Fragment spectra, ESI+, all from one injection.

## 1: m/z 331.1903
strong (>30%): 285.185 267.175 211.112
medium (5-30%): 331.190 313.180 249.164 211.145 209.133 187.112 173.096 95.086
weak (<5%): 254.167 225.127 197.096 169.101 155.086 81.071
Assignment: [M+H]+ of C20H26O4; a weak lead is 15-Hydroxy-7-oxodehydroabietic acid, CC(C)(O)c1ccc2c(c1)C(=O)CC1C(C)(C(=O)O)CCCC21C or something close to it. Eluted at 343 s.
Ranked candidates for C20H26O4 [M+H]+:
- 15-Hydroxy-7-oxodehydroabietic acid, CC(C)(O)c1ccc2c(c1)C(=O)CC1C(C)(C(=O)O)CCCC21C 0.24
- C=C(CO)c1ccc2c(c1)C(O)CC1C(C)(C(=O)O)CCCC21C 0.12
- other 0.64
Peaks:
- 81.071 C6H9+
- 95.086 C7H11+
- 155.086 C12H11+
- 169.101 C13H13+
- 173.096 C12H13O+
- 187.112 C13H15O+
- 197.096 C14H13O+
- 209.133 C16H17+
- 211.112 C15H15O+
- 225.127 C16H17O+
- 249.164 C19H21+ loss of CH6O4
- 267.175 C19H23O+ loss of CH2O2 + H2O
- 285.185 C19H25O2+ loss of CH2O2
- 313.180 C20H25O3+ loss of H2O
- 331.190 precursor

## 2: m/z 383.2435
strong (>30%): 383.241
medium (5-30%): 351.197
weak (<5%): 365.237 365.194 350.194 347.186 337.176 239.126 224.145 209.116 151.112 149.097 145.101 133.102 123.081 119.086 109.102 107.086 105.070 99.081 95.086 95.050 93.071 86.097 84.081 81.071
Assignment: By mass alone: 151.112 C10H15O+, 149.097 C10H13O+, 145.101 C11H13+, 133.102 C10H13+, 123.081 C8H11O+, 119.086 C9H11+, 109.102 C8H13+, 107.086 C8H11+, 105.070 C8H9+, 99.081 C6H11O+, 95.086 C7H11+, 95.050 C6H7O+, 93.071 C7H9+, 86.097 C5H12N+, 84.081 C5H10N+, 81.071 C6H9+. Commonly read as 84.081 (lysine or pipecolate immonium), though other structures fit. No formula scored well. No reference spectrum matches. Eluted at 344 s.

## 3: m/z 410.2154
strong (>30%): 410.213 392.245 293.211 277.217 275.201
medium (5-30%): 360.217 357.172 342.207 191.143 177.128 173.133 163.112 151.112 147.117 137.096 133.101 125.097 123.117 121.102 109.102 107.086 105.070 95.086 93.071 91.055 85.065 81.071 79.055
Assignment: By mass alone: 173.133 C13H17+, 147.117 C11H15+, 133.101 C10H13+, 125.097 C8H13O+, 123.117 C9H15+, 121.102 C9H13+, 109.102 C8H13+, 107.086 C8H11+, 105.070 C8H9+, 95.086 C7H11+, 93.071 C7H9+, 91.055 C7H7+, 85.065 C5H9O+, 81.071 C6H9+, 79.055 C6H7+. No formula scored well. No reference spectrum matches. Eluted at 345 s.

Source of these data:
Organism: Mus musculus
MS platform: Q Exactive
Preparation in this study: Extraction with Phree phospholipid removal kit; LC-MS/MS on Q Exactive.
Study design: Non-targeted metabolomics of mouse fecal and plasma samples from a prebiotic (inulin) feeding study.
Extract: Phree phospholipid removal kit
Treatment: inulin prebiotic
Material: feces
Title: Plasma and Fecal Samples
MassIVE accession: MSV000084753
